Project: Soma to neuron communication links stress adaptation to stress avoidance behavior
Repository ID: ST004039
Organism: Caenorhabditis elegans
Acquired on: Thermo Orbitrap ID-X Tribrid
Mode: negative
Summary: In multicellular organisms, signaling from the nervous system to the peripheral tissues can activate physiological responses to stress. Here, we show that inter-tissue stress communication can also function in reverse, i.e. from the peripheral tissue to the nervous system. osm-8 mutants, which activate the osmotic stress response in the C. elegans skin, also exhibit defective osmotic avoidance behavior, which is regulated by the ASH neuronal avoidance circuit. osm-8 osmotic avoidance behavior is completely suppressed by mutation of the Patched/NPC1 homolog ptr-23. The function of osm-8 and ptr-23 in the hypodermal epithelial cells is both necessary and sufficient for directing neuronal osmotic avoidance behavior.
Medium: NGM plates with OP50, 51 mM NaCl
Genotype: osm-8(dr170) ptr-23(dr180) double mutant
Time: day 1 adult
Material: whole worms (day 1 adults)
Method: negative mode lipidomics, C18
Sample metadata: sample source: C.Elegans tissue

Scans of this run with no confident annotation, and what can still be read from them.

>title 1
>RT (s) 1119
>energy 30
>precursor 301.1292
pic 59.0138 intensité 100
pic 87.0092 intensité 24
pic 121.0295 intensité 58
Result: Tentative composition C14H21O7-. Estimated probability 0.68. The spectrum may be mixed.
Fragment ions: 59.0138 C2H3O2-; 87.0092 C3H3O3-; 121.0295 C7H5O2- (C7H16O5 lost)

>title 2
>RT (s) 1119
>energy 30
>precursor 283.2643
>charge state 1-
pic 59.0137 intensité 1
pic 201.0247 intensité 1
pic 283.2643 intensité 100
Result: Composition C18H35O2-; not identified further.

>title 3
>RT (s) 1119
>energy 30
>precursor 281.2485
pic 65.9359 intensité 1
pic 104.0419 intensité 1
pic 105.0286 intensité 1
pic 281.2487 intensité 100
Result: Tentative composition C18H33O2-. Possibly formed in the source.

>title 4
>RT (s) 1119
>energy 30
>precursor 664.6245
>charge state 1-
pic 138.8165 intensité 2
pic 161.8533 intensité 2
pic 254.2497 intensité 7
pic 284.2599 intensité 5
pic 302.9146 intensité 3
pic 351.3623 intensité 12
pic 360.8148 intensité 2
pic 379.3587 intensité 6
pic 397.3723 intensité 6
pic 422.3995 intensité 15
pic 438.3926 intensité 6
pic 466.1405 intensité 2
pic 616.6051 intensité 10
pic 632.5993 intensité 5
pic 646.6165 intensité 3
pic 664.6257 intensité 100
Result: C42H82NO4-; most likely C42H83NO4 as [M-H]-. No structure assigned. Estimated probability 0.95.
Fragment ions: 254.2497 C16H32NO-; 284.2599 C17H34NO2-; 351.3623 C24H47O-; 379.3587 C25H47O2-; 422.3995 C27H52NO2-; 616.6051 C41H78NO2- (CH4O2 lost); 632.5993 C41H78NO3- (CH4O lost); 664.6257 C42H82NO4- (precursor)

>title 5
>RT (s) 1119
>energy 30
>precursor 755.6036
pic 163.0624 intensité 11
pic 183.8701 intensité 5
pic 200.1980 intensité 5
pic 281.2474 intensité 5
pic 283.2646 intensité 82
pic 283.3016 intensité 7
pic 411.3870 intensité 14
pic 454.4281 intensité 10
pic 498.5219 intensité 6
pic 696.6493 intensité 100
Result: Tentative composition C44H83O9-. A better scan would help confirm this.

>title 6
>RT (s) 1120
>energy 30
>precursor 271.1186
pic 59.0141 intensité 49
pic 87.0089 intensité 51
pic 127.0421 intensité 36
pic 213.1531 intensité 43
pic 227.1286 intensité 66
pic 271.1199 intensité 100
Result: Tentative composition C13H19O6-. Estimated probability 0.73.
Structure candidates for C13H20O6 [M-H]-, most likely first: Asperitaconic acid B, C=C(C(=O)O)C(CCCCCCOC(C)=O)C(=O)O: 0.17; 6-Acetoxy-piliformic-acid, CC(=O)OCCCCCC=C(C(=O)O)C(C)C(=O)O: 0.05; tensyuic acid C, C=C(C(=O)O)C(CCCCCC(=O)OCC)C(=O)O: 0.04; none of these: 0.74
Fragment ions: 59.0141 C2H3O2-; 87.0089 C3H3O3- (C10H16O3 lost); 227.1286 C12H19O4- (CO2 lost); 271.1199 C13H19O6- (precursor)

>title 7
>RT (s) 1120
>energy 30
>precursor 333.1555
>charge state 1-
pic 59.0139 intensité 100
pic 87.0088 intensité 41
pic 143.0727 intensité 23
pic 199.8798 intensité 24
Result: Tentative composition C15H25O8-. Estimated probability 0.65.
Fragment ions: 59.0139 C2H3O2-; 87.0088 C3H3O3-

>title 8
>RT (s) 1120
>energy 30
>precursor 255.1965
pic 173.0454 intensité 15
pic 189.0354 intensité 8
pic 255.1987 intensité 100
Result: Tentative composition C15H27O3-. A better scan would help confirm this. The spectrum may be mixed.

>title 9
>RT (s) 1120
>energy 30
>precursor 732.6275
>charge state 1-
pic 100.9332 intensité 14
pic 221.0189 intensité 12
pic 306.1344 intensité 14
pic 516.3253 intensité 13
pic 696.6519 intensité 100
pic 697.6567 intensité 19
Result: C43H87ClNO5-; most likely C43H87NO5 as [M+Cl]-. No structure assigned. Likely class: Sphingolipids. A better scan would help confirm this. Estimated probability 0.86.
Fragment ions: 696.6519 C43H86NO5- (HCl lost)

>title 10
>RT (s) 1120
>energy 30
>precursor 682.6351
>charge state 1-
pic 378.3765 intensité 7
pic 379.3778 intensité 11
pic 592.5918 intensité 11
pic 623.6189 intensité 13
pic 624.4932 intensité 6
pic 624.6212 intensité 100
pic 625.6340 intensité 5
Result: Reads as inorganic or metal-containing ion. Estimated probability 0.80.

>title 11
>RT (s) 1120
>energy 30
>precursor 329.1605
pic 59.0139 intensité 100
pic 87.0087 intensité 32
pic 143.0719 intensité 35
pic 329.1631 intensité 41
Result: Composition C16H25O7-; not identified further. A better scan would help confirm this. Estimated probability 0.90. The spectrum may be mixed.
Fragment ions: 59.0139 C2H3O2-; 87.0087 C3H3O3-; 143.0719 C7H11O3- (C9H14O4 lost); 329.1631 C16H25O7- (precursor)

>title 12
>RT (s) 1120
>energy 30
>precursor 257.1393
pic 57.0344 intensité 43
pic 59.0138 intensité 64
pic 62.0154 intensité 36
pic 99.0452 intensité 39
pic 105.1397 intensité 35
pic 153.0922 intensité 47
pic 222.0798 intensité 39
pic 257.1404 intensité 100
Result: Tentative composition C13H21O5-. Estimated probability 0.59. The spectrum may be mixed.
Fragment ions: 57.0344 C3H5O-; 59.0138 C2H3O2- (C11H18O3 lost); 99.0452 C5H7O2- (C8H14O3 lost); 153.0922 C9H13O2- (C4H8O3 lost); 257.1404 C13H21O5- (precursor)

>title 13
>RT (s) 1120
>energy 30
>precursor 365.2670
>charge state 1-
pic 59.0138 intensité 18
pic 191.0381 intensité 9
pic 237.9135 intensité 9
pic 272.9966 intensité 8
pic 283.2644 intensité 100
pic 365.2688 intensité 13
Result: Formula candidates: C20H36F3O2- (score 0.14, explains 62%). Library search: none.

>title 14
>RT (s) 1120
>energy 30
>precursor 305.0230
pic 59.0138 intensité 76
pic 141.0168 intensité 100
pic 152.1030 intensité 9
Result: Likely salt cluster ion: C8H12O8Na3-. A better scan would help confirm this. Estimated probability 0.95. The spectrum may be mixed.

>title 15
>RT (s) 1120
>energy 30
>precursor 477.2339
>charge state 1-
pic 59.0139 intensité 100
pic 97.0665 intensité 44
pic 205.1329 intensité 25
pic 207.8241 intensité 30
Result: Tentative composition C22H37O11-. A better scan would help confirm this. Estimated probability 0.86.
Fragment ions: 59.0139 C2H3O2-; 97.0665 C6H9O-

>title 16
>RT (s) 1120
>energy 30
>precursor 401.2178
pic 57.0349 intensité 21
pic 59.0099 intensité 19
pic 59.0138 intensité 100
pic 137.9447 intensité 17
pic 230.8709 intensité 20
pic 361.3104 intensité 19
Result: Tentative composition C20H33O8-. Estimated probability 0.78. The spectrum may be mixed.
Fragment ions: 57.0349 C3H5O-; 59.0138 C2H3O2-

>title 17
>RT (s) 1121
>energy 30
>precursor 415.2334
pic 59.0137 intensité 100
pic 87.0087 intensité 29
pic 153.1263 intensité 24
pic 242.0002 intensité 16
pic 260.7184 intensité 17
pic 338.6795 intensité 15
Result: Tentative composition C21H35O8-. Estimated probability 0.78. The spectrum may be mixed.
Fragment ions: 59.0137 C2H3O2-; 87.0087 C3H3O3-

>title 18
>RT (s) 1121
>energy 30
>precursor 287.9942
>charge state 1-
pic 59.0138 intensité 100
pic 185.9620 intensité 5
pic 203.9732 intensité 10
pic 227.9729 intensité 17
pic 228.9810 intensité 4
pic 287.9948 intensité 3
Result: Mass differences fit C2H4O2 to 227.9729. Formula candidates: C8H8N3O5P2- (score 0.68, explains 75%). If right, neutral C8H9N3O5P2, [M-H]-. Assuming C8H8N3O5P2-: peaks explained: 227.9729 C6H4N3O3P2-, 203.9732 C4H4N3O3P2-, 59.0138 C2H3O2-. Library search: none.

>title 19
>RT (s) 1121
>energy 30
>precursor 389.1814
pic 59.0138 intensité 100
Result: Tentative composition C18H29O9-. Estimated probability 0.67. The spectrum may be mixed.
Fragment ions: 59.0138 C2H3O2-
